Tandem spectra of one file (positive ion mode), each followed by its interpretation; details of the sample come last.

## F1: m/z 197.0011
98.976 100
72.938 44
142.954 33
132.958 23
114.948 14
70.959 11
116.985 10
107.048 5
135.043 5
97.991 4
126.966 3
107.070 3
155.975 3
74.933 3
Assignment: Likely inorganic or metal-containing ion. (p = 0.80). RT = 788 s

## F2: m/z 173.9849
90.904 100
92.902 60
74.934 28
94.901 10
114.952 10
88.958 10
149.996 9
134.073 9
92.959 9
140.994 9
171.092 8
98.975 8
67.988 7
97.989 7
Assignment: Likely inorganic or metal-containing ion. (p = 0.65). RT = 781 s

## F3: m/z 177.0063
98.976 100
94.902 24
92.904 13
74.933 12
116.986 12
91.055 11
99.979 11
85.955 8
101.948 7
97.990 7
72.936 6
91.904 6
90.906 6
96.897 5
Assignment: Likely inorganic or metal-containing ion. (p = 0.65). RT = 773 s

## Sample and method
Source: Pseudomonas aeruginosa
Instrument: maXis
Method: Bruker maXis LC-MS/MS
Strain: PA14
Dataset: MIMB Feature Based Molecular Networking for Metabolite Annotation Sample Data
Keywords: Pseudomonas aeruginosa
